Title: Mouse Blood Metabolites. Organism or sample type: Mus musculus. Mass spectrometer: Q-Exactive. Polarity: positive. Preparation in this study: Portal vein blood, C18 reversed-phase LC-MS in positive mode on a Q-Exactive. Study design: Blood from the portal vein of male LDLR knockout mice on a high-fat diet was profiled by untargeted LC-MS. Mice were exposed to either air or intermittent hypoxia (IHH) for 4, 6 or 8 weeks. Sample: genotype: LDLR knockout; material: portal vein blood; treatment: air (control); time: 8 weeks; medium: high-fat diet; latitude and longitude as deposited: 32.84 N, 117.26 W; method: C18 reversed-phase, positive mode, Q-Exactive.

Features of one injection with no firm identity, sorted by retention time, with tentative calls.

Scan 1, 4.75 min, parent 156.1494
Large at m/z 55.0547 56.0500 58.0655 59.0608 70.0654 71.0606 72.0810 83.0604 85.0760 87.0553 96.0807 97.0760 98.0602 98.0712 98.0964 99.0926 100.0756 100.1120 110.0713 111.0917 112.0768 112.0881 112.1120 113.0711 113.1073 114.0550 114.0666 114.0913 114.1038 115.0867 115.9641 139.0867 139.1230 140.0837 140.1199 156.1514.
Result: Best ion formula, uncertain: C8H18N3+.
Fragment ions: m/z 156.1514 C8H18N3+ (precursor) | m/z 139.1230 C8H15N2+ | m/z 113.1073 C6H13N2+ | m/z 112.1120 C7H14N+ | m/z 112.0881 C5H10N3+ | m/z 111.0917 C6H11N2+ | m/z 100.1120 C6H14N+ | m/z 99.0926 C5H11N2+ | m/z 98.0964 C6H12N+ | m/z 98.0712 C4H8N3+ | m/z 97.0760 C5H9N2+ | m/z 96.0807 C6H10N+ | m/z 85.0760 C4H9N2+ | m/z 83.0604 C4H7N2+ | m/z 72.0810 C4H10N+ | m/z 71.0606 C3H7N2+ | m/z 70.0654 C4H8N+ | m/z 59.0608 C2H7N2+ | m/z 58.0655 C3H8N+ | m/z 56.0500 C3H6N+ | m/z 55.0547 C4H7+

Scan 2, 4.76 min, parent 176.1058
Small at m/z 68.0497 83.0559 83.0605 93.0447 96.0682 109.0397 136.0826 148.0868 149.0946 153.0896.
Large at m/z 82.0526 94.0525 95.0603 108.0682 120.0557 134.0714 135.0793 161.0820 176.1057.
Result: Unassigned.

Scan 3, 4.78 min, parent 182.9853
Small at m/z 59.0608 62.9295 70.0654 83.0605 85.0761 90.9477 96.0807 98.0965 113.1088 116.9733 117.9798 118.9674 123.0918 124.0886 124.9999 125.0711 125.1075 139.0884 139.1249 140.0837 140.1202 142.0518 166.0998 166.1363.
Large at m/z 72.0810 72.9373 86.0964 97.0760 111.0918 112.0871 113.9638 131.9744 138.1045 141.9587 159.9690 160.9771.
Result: Reads as inorganic or metal-containing ion.

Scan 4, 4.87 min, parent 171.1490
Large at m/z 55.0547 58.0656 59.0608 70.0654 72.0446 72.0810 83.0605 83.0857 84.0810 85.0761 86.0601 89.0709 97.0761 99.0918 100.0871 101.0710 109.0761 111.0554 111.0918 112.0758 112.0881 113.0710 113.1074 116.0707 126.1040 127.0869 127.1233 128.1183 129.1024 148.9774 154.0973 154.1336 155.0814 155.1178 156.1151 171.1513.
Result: Ranked ion formulas (unconfirmed): C9H19N2O+ 0.24. Precursor loses C3H6 to 129.1024, C3H9N to 112.0758. Small ions: 127.1233 C7H15N2+, 113.1074 C6H13N2+, 113.0710 C5H9N2O+, 111.0918 C6H11N2+, 101.0710 C4H9N2O+, 99.0918 C5H11N2+, 97.0761 C5H9N2+, 89.0709 C3H9N2O+, 86.0601 C4H8NO+, 85.0761 C4H9N2+, 84.0810 C5H10N+, 83.0857 C6H11+, 83.0605 C4H7N2+, 72.0810 C4H10N+, 72.0446 C3H6NO+, 70.0654 C4H8N+, 59.0608 C2H7N2+, 58.0656 C3H8N+, 55.0547 C4H7+. Often a marker: 70.0654 (proline immonium); isomers are possible.

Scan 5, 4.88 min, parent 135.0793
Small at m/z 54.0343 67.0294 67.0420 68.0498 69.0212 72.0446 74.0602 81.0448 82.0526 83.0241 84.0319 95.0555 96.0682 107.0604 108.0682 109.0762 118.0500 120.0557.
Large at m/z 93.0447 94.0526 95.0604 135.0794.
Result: Small ions: 95.0604 C5H7N2+, 93.0447 C5H5N2+, 68.0498 C4H6N+.

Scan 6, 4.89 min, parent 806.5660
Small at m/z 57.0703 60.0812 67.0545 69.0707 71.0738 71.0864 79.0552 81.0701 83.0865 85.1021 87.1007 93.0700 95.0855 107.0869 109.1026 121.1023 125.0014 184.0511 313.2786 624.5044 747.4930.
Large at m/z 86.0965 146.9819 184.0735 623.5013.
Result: Best ion formula, uncertain: C44H82NNaO8P+.
Fragment ions: m/z 747.4930 C41H73NaO8P+ | m/z 146.9819 C2H5NaO4P+ | m/z 95.0855 C7H11+ | m/z 93.0700 C7H9+ | m/z 86.0965 C5H12N+ | m/z 81.0701 C6H9+ | m/z 67.0545 C5H7+ | m/z 57.0703 C4H9+

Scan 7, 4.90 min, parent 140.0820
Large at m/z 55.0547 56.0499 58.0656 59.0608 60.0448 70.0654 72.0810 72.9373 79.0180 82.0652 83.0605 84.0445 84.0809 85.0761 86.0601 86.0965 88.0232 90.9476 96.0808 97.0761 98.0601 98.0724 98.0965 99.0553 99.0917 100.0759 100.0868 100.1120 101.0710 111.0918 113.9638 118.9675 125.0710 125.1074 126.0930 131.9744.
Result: Best ion formula, uncertain: C6H10N3O+.
Fragment ions: m/z 101.0710 C4H9N2O+ | m/z 100.0759 C5H10NO+ | m/z 99.0553 C4H7N2O+ | m/z 98.0601 C5H8NO+ | m/z 97.0761 C5H9N2+ | m/z 86.0601 C4H8NO+ | m/z 85.0761 C4H9N2+ | m/z 84.0809 C5H10N+ | m/z 84.0445 C4H6NO+ | m/z 83.0605 C4H7N2+ | m/z 82.0652 C5H8N+ | m/z 79.0180 C5H3O+ | m/z 72.0810 C4H10N+ | m/z 70.0654 C4H8N+ | m/z 60.0448 C2H6NO+ | m/z 59.0608 C2H7N2+ | m/z 58.0656 C3H8N+ | m/z 56.0499 C3H6N+ | m/z 55.0547 C4H7+

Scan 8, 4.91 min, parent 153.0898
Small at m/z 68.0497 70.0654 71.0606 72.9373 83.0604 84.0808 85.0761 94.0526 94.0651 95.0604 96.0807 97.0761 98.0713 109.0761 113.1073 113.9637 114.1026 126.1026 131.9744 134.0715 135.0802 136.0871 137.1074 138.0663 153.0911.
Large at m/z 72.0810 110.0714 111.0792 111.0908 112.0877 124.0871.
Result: Precursor loses C2H2O to 111.0792. Small ions: 109.0761 C6H9N2+, 97.0761 C5H9N2+, 95.0604 C5H7N2+, 83.0604 C4H7N2+, 72.0810 C4H10N+.
